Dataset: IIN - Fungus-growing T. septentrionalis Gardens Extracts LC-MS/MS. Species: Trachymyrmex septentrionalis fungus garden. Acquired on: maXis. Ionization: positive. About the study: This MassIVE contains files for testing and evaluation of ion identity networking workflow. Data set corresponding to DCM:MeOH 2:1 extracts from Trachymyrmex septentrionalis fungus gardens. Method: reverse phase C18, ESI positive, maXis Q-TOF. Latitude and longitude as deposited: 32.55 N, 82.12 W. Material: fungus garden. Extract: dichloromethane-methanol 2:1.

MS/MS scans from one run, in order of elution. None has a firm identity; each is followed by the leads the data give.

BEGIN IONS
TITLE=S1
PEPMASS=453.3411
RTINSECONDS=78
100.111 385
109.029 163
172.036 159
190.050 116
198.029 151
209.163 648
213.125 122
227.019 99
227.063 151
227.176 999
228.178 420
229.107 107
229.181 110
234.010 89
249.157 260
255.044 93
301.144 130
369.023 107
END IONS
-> Ion formula probably C24H45N4O4+. Estimated probability 0.53.
Peak formulas, by exact mass: 100.111 C6H14N+ | 109.029 C6H5O2+ | 172.036 C5H6N3O4+ | 190.050 C10H8NO3+ | 209.163 C12H21N2O+ | 227.176 C12H23N2O2+ | 229.107 C12H13N4O+ | 249.157 C9H21N4O4+

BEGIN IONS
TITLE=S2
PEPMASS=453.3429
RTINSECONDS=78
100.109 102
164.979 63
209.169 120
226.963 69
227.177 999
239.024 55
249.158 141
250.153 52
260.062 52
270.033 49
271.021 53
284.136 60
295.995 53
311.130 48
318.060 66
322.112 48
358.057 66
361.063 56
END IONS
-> Ion formula probably C24H45N4O4+.

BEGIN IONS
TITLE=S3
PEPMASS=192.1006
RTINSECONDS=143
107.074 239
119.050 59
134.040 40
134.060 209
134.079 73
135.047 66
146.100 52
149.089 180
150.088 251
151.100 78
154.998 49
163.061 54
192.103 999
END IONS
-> Ion formula probably C11H14NO2+. This scan alone may not settle the call.

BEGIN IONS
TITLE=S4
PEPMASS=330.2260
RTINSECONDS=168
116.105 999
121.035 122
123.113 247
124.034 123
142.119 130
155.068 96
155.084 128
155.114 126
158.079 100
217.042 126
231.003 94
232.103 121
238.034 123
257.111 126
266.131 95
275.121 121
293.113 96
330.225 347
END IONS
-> Ion formula probably C17H32NO5+. This scan alone may not settle the call.

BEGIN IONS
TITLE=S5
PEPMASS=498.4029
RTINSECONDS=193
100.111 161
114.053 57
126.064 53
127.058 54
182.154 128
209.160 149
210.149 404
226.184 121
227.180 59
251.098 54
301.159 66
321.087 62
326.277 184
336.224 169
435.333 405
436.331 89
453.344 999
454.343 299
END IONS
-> Losses from the precursor: C2H7N to 453.344. Small ions: 100.111 C6H14N+.

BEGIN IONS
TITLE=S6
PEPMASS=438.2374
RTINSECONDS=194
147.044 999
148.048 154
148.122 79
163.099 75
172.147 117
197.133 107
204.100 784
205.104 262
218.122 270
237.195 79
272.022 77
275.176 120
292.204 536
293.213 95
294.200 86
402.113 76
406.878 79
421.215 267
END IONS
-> Likely Dicoumaroyl Spermidine, O=C(C=Cc1ccc(O)cc1)NCCCCNCCCNC(=O)C=Cc1ccc(O)cc1 (C25H31N3O4, [M+H]+). Estimated probability 0.75.
Peak formulas, by exact mass: 147.044 C9H7O2+ coumaroyl acylium | 197.133 C15H17+ | 237.195 C14H25N2O+ | 275.176 C16H23N2O2+ | 421.215 C25H29N2O4+
Ranked candidates for C25H31N3O4 [M+H]+: 75% Dicoumaroyl Spermidine, O=C(C=Cc1ccc(O)cc1)NCCCCNCCCNC(=O)C=Cc1ccc(O)cc1 | 8% O=C1CC(c2ccc(O)cc2)NCCCN(C(=O)C=Cc2ccc(O)cc2)CCCCN1 | 17% something else

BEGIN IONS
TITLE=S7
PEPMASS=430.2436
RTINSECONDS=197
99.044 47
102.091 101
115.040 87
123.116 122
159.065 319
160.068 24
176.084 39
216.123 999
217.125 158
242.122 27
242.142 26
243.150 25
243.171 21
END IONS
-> Likely COC(=O)CCC(=O)OCCN1C(C)(C)CC(OC(=O)CCC(=O)OC)CC1(C)C (C21H35NO8, [M+H]+). Class: Carboxylic acids and derivatives. Estimated probability 0.76.
Peak formulas, by exact mass: 99.044 C5H7O2+ | 102.091 C5H12NO+ | 123.116 C9H15+ | 159.065 C7H11O4+ | 216.123 C10H18NO4+
Ranked candidates for C21H35NO8 [M+H]+: 76% COC(=O)CCC(=O)OCCN1C(C)(C)CC(OC(=O)CCC(=O)OC)CC1(C)C | 24% something else

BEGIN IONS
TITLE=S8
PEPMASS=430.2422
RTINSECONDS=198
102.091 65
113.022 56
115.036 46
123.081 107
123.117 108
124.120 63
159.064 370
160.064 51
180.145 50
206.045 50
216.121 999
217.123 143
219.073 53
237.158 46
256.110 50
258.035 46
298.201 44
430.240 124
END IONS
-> Likely COC(=O)CCC(=O)OCCN1C(C)(C)CC(OC(=O)CCC(=O)OC)CC1(C)C (C21H35NO8, [M+H]+). This scan alone may not settle the call. Estimated probability 0.73.
Peak formulas, by exact mass: 102.091 C5H12NO+ | 113.022 C5H5O3+ | 123.081 C8H11O+ | 123.117 C9H15+ | 159.064 C7H11O4+ | 206.045 C10H8NO4+ | 216.121 C10H18NO4+ | 298.201 C16H28NO4+ | 430.240 C21H36NO8+ precursor
Ranked candidates for C21H35NO8 [M+H]+: 73% COC(=O)CCC(=O)OCCN1C(C)(C)CC(OC(=O)CCC(=O)OC)CC1(C)C | 27% something else

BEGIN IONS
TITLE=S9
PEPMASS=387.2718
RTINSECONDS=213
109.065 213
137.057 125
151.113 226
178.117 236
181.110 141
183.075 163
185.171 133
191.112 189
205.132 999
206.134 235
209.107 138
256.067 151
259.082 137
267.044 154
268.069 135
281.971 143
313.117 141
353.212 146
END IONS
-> The ion is C20H36N4NaO2+. This scan alone may not settle the call. Estimated probability 0.96.
Peak formulas, by exact mass: 109.065 C7H9O+ | 137.057 C6H10NaO2+ | 151.113 C10H15O+ | 209.107 C14H13N2+

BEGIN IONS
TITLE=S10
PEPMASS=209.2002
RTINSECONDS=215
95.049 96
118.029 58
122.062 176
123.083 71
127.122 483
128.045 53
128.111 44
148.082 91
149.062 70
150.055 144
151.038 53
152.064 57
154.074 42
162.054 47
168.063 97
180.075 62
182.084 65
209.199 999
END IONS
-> Small ions: 127.122 C7H15N2+.

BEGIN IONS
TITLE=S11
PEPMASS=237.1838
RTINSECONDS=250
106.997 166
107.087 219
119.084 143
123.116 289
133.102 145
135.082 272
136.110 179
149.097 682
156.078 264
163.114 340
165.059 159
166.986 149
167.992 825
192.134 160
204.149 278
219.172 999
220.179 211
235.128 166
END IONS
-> The ion is C15H25O2+. Some main peaks are unassigned, so the spectrum may be mixed.

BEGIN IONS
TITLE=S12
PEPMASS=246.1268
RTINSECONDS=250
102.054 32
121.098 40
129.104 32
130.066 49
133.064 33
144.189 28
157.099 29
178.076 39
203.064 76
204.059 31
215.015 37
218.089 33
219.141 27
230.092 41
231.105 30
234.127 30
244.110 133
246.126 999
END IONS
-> Ion formula probably C18H16N+.

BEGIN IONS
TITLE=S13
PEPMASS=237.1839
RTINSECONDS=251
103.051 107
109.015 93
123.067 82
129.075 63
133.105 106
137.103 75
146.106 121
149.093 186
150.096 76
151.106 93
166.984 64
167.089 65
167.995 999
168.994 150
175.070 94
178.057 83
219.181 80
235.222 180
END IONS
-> The ion is C15H25O2+. This scan alone may not settle the call. Some main peaks are unassigned, so the spectrum may be mixed.

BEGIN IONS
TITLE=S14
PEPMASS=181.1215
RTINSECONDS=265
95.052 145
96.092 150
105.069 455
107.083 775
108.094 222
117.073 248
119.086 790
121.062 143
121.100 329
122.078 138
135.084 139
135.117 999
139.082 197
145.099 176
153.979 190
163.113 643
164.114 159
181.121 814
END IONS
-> Likely formula C11H16O2 ([M+H]+, ion C11H17O2+). Estimated probability 0.89.
Peak formulas, by exact mass: 105.069 C8H9+ | 119.086 C9H11+ | 121.100 C9H13+ | 135.117 C10H15+ | 163.113 C11H15O+ | 181.121 C11H17O2+ precursor
Ranked candidates for C11H16O2 [M+H]+: 21% Dihydroactinidiolide, CC1(C)CCCC2(C)OC(=O)C=C12 | 7% 4,4,7a-trimethyl-3a,7-dihydro-3H-1-benzofuran-2-one, CC1(C)C=CCC2(C)OC(=O)CC12 | 4% 7E,10-undecadien-4-olide, C=CCC=CCCC1CCC(=O)O1 | 68% something else

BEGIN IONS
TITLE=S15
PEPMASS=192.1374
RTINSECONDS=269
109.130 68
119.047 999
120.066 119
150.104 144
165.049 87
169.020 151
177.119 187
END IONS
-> Ion formula probably C12H18NO+. Some main peaks are unassigned, so the spectrum may be mixed.
